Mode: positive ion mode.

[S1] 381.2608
m/z 60.081,18%  71.050,5%(C4H7O+)  79.054,6%(C6H7+)  81.070,18%(C6H9+)  81.886,4%  85.029,30%(C4H5O2+)  91.054,20%(C7H7+)  93.070,8%(C7H9+)  95.086,22%(C7H11+)  104.107,8%  105.070,9%(C8H9+)  107.085,7%(C8H11+)  119.085,26%(C9H11+)  133.101,7%(C10H13+)  135.117,4%(C10H15+)  144.102,6%  161.133,29%(C12H17+)  175.878,4%  213.076,16%  294.310,5%  296.355,4%  381.262,100%(C20H38NaO5+ (precursor))
Call: Ion C20H38NaO5+, likely [M+Na]+ of C20H38O5; structure open. Another ion of the same compound would help confirm this. Confidence 0.87. tR 4.5 min.

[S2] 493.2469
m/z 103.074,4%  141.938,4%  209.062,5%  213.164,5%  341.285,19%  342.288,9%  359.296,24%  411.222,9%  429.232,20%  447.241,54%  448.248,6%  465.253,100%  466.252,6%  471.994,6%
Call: Neutral losses: CO to 465.253, CH2O2 to 447.241, CH2O2 + H2O to 429.232. tR 4.5 min.

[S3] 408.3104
m/z 81.070,7%(C6H9+)  95.085,10%(C7H11+)  100.076,19%(C5H10NO+)  105.070,7%(C8H9+)  107.086,7%(C8H11+)  131.085,8%(C10H11+)  145.102,7%(C11H13+)  157.102,16%(C12H13+)  159.117,18%(C12H15+)  183.117,7%(C14H15+)  185.134,10%  199.148,18%(C15H19+)  209.133,23%(C16H17+)  211.148,7%(C16H19+)  213.164,22%(C16H21+)  227.144,18%  319.243,28%(C24H31+ (H11NO4 lost))  337.252,83%(C24H33O+ (H9NO3 lost))  353.248,44%  354.283,100%  355.266,20%  371.259,18%
Call: Ion C24H42NO4+, likely [M+H]+ of C24H41NO4; structure open. Likely class: Steroids and steroid derivatives. Confidence 0.89. tR 4.5 min.
Ranked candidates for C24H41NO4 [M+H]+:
CC(CCC(N)=O)C1CCC2C3C(O)CC4CC(O)CCC4(C)C3CC(O)C12C (45%)
CC(CCC(=O)O)C1CCC2C3C(O)CC4CC(N)CCC4(C)C3CC(O)C12C (5%)
other (50%)

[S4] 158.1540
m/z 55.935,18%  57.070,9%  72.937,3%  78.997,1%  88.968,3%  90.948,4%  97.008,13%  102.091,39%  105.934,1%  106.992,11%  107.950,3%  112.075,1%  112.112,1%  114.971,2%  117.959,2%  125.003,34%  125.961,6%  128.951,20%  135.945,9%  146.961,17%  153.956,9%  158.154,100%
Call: Ion C9H20NO+, likely [M+H]+ of C9H19NO; structure open. tR 4.6 min.

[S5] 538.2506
m/z 148.004,1%(C4H3FNO4+)  451.238,1%  502.230,10%(C30H30F2N3O2+ (2 H2O lost))  503.238,1%  520.240,16%(C30H32F2N3O3+ (H2O lost))  521.244,3%  538.251,100%(C30H34F2N3O4+ (precursor))
Call: Best ion formula, uncertain: C30H34F2N3O4+. A better scan would help confirm this. Confidence 0.70. tR 4.6 min.
Ranked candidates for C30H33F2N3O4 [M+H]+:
CC(C)(O)c1ccc(CN2CCC(c3ccc4ncc(C5CCC(=O)NC5=O)cc4c3F)C(C)(O)C2)cc1F (7%)
Cc1cccc(C(F)F)c1Oc1ccc(C(C)(C)O)cc1-c1cn(C)c(=O)c2[nH]c(C(=O)NC(C)(C)C)cc12 (4%)
other (89%)

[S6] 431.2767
m/z 83.086,1%(C6H11+)  95.086,2%(C7H11+)  152.896,1%  159.117,2%(C12H15+)  164.021,1%  179.888,2%  273.221,1%(C19H29O+)  277.960,1%  353.248,2%(C24H33O2+ (H7NaO3 lost))  355.264,2%(C24H35O2+ (H5NaO3 lost))  431.277,100%(C24H40NaO5+ (precursor))
Call: Best ion formula, uncertain: C24H40NaO5+. Confidence 0.66. tR 4.6 min.

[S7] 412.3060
m/z 159.117,6%(C12H15+)  161.133,2%  171.117,3%  185.133,3%  213.128,5%(C15H17O+)  213.164,7%(C16H21+)  231.138,3%  281.227,5%(C21H29+)  323.238,11%(C23H31O+ (H11NO4 lost))  341.248,100%(C23H33O2+ (H9NO3 lost))  342.250,12%  359.258,33%(C23H35O3+ (2 H2O + NH3 lost))
Call: Tentatively Norcholic acid, CC(CC(=O)O)C1CCC2C3C(O)CC4CC(O)CCC4(C)C3CC(O)C12C (C23H38O5, [M+NH4]+). Likely class: Steroids and steroid derivatives. Confidence 0.63. tR 4.6 min.
Ranked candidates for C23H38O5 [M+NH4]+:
Norcholic acid, CC(CC(=O)O)C1CCC2C3C(O)CC4CC(O)CCC4(C)C3CC(O)C12C (63%)
Noravicholic acid, CC(CC(=O)O)C1C(O)CC2C3C(O)CC4CC(O)CCC4(C)C3CCC21C (8%)
CC(CCC(=O)O)C1CCC2C1C(O)CC1C2C(O)CC2CC(O)CCC21C (5%)
CC12CCC(O)CC1CC(O)C1C2CC(O)C2(C)C(CCCC(=O)O)CCC12 (3%)
CC(CCC(=O)O)C1CCC2C3C(O)CC4CC(O)CCC4C3CC(O)C12C (3%)
other (18%)

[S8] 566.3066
m/z 60.081,4%(C3H10N+)  82.030,4%  86.097,18%(C5H12N+)  87.870,4%  104.107,100%(C5H14NO+)  117.859,5%  119.838,4%  158.154,16%(C9H20NO+)  158.964,5%  184.074,99%(C5H15NO4P+)  199.117,4%  201.244,4%  469.329,10%  475.556,5%  566.310,10%(C26H49NO10P+ (precursor))
Call: Ion C26H49NO10P+, likely [M+H]+ of C26H48NO10P; structure open. Confidence 0.82. tR 4.6 min.
Ranked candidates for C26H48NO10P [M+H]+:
CCCCCC(O)C=CC1C(O)CC(O)C1CC=CCC(=O)OC(CO)COP(=O)([O-])OCC[N+](C)(C)C (in silico) (21%)
other (79%)

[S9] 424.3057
m/z 95.086,6%(C7H11+)  145.101,5%(C11H13+)  157.101,5%(C12H13+)  199.148,5%(C15H19+)  209.133,8%(C16H17+)  225.164,6%(C17H21+)  227.143,9%(C16H19O+)  235.148,16%  245.153,18%  253.158,17%  271.169,30%  285.184,6%  297.184,8%  311.200,5%(C21H27O2+)  317.226,21%  335.237,50%(C24H31O+ (H11NO4 lost))  336.240,6%  353.248,100%(C24H33O2+ (H9NO3 lost))  354.251,14%  371.258,38%(C24H35O3+ (2 H2O + NH3 lost))  372.262,5%  389.269,21%(C24H37O4+ (H2O + NH3 lost))
Call: Tentatively 7-Ketodeoxycholic acid, CC(CCC(=O)O)C1CCC2C3C(=O)CC4CC(O)CCC4(C)C3CC(O)C12C (C24H38O5, [M+NH4]+). Likely class: Steroids and steroid derivatives. Confidence 0.67. tR 4.6 min.
Ranked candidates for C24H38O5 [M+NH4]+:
7-Ketodeoxycholic acid, CC(CCC(=O)O)C1CCC2C3C(=O)CC4CC(O)CCC4(C)C3CC(O)C12C (67%)
other (33%)

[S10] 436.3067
m/z 81.070,5%(C6H9+)  89.060,6%  109.101,5%(C8H13+)  121.101,6%(C9H13+)  133.102,5%(C10H13+)  175.114,5%  207.175,6%(C14H23O+)  209.133,7%(C16H17+)  227.142,5%  235.069,5%  235.148,8%(C18H19+)  243.139,7%  253.159,9%  271.169,28%  307.241,6%(C23H31+)  317.226,11%(C24H29+)  324.000,5%  335.235,34%  353.248,100%(C24H33O2+ (CH9NO3 lost))  354.253,18%  371.257,33%(C24H35O3+ (CH7NO2 lost))  389.269,11%(C24H37O4+ (CH5NO lost))
Call: Best ion formula, uncertain: C25H42NO5+. A better scan would help confirm this. Confidence 0.72. tR 4.7 min.

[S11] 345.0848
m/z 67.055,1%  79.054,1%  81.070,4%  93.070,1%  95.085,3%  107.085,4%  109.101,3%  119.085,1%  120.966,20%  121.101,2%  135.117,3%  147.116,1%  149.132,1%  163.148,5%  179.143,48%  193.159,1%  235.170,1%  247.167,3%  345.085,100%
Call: Composition C18H14N2NaO4+; not identified further. Another ion of the same compound would help confirm this. tR 4.7 min.

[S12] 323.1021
m/z 69.070,4%  95.085,4%  123.117,2%  189.164,4%  206.084,5%  263.081,100%(C16H11N2O2+ (C2H4O2 lost))  264.085,9%  281.091,42%(C16H13N2O3+ (C2H2O lost))  282.095,5%  309.086,68%(C17H13N2O4+ (CH2 lost))  310.089,6%  323.102,44%(C18H15N2O4+ (precursor))
Call: Tentatively COC(=O)c1cc2c([nH]c3ccccc32)c(-c2ccc(CO)o2)n1 (C18H14N2O4, [M+H]+). Confidence 0.62. tR 4.7 min.
Ranked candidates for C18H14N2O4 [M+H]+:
COC(=O)c1cc2c([nH]c3ccccc32)c(-c2ccc(CO)o2)n1 (62%)
other (38%)

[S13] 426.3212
m/z 81.070,8%(C6H9+)  101.060,7%(C5H9O2+ (*C(C)CCC(=O)O))  105.070,7%(C8H9+)  109.101,5%(C8H13+)  121.101,5%(C9H13+)  131.085,5%(C10H11+)  133.101,8%(C10H13+)  135.117,6%(C10H15+)  145.101,8%(C11H13+)  147.117,9%(C11H15+)  159.117,26%(C12H15+)  161.133,10%(C12H17+)  173.132,7%(C13H17+)  199.148,7%(C15H19+)  213.164,7%(C16H21+)  319.242,6%  337.252,19%(C24H33O+ (H11NO4 lost))  355.263,100%(C24H35O2+ (H9NO3 lost))  356.267,14%  373.274,50%(C24H37O3+ (2 H2O + NH3 lost))  374.277,9%  391.285,10%(C24H39O4+ (H2O + NH3 lost))
Call: Likely Muricholic acid, CC(CCC(=O)O)C1CCC2C3C(O)C(O)C4CC(O)CCC4(C)C3CCC12C (C24H40O5, [M+NH4]+). Likely class: Steroids and steroid derivatives. Confidence 0.73. tR 4.7 min.
Ranked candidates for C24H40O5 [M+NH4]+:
Muricholic acid, CC(CCC(=O)O)C1CCC2C3C(O)C(O)C4CC(O)CCC4(C)C3CCC12C (73%)
CC(CCC(=O)O)C1CCC2C3C(O)CC4CC(O)CCC4(C)C3C(O)CC12C (5%)
other (22%)

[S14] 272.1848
m/z 67.055,17%(C5H7+)  69.070,11%(C5H9+)  76.040,90%(C2H6NO2+)  81.070,79%(C6H9+)  83.086,8%(C6H11+)  84.960,8%  95.085,100%(C7H11+)  109.101,9%(C8H13+)  119.086,10%(C9H11+)  121.101,8%(C9H13+)  133.101,12%(C10H13+)  137.132,89%(C10H17+)  151.148,7%(C11H19+)  155.143,70%(C10H19O+)  161.133,28%(C12H17+)  179.143,24%(C12H19O+ (C2H7NO3 lost))  197.153,8%(C12H21O2+ (C2H5NO2 lost))  208.170,10%(C13H22NO+ (CH2O2 + H2O lost))  215.164,7%(C12H23O3+ (C2H3NO lost))  254.175,27%(C14H24NO3+ (H2O lost))  254.248,8%  272.185,68%(C14H26NO4+ (precursor))
Call: A weak lead: FA 12:1;O amide of glycine, C14H25NO4, [M+H]+. Confidence 0.64. tR 4.7 min.

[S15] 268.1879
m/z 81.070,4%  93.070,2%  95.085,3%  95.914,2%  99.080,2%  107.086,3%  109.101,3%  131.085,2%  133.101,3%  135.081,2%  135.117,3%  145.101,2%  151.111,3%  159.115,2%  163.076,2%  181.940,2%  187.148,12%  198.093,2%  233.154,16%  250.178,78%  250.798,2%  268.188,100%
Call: Tentative formulas, best first: C13H27NNaO3+, score 0.15. Neutral losses: H2O to 250.178. tR 4.7 min.
